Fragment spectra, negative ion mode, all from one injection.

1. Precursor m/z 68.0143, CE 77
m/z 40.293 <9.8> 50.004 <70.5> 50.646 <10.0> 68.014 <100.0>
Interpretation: Likely formula C3H3NO ([M-H]-, ion C3H2NO-). This scan alone may not settle the call. Observed at 1014 s.
Peaks:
  50.004 = C3N- (H2O lost)
  68.014 = precursor

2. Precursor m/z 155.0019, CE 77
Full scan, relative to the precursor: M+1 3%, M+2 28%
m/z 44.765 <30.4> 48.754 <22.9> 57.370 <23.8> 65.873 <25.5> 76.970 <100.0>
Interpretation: Ion formula probably C3H7O5S-. This scan alone may not settle the call. Observed at 1014 s.

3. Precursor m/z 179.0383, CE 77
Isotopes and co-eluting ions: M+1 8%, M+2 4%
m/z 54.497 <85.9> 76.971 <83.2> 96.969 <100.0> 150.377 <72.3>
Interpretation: Ion formula probably C6H11O4S-. This scan alone may not settle the call. Much of the strong signal is not assigned to this ion. Observed at 1015 s.

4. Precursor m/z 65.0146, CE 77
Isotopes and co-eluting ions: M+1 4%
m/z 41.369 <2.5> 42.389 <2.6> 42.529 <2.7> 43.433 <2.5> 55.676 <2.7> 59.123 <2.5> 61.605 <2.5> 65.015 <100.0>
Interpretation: Composition C3HN2-; not identified further. This scan alone may not settle the call. Observed at 1015 s.

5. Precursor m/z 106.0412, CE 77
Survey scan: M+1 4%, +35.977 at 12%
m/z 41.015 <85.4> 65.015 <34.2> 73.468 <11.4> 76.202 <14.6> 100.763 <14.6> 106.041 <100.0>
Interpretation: Likely formula C5H5N3 ([M-H]-, ion C5H4N3-). Observed at 1015 s.
Candidates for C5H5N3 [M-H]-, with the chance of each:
  5-ethynyl-1H-imidazol-2-amine, C#Cc1cnc(N)[nH]1, p=0.10
  CC(CC#N)=NC#N (in silico), p=0.04
  none of these, p=0.86
Peaks:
  65.015 = C3HN2- (C2H3N lost)
  106.041 = precursor

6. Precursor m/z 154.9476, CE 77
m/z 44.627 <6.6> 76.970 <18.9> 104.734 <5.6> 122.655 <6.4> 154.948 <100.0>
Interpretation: Composition C2H3O4S2-; not identified further. This scan alone may not settle the call. The spectrum may be mixed. Observed at 1016 s.
Peaks:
  76.970 = CHO2S- (CH2O2S lost)
  154.948 = precursor

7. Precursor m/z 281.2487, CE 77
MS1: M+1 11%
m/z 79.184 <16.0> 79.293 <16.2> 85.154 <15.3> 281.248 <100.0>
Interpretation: Composition C18H33O2-; not identified further. This scan alone may not settle the call. Observed at 1016 s.

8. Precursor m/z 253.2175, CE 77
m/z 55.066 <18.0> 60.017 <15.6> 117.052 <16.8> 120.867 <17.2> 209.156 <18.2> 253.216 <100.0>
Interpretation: Likely formula C16H30O2 ([M-H]-, ion C16H29O2-). The spectrum may be mixed. Observed at 1016 s.

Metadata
Organism or sample type: Escherichia coli
Acquired on: Thermo Orbitrap Exploris 240
Preparation in this study: Cells quenched, chloroform/methanol/water extraction with freeze-thaw, methanol precipitation, HILIC (Z-HILIC) Vanquish UHPLC on Orbitrap Exploris 240, positive and negative ESI, data-dependent MS/MS.
Dose: 4x MIC
Time: 2 h
Strain: clinical isolate
Material: bacterial cell pellet
Title: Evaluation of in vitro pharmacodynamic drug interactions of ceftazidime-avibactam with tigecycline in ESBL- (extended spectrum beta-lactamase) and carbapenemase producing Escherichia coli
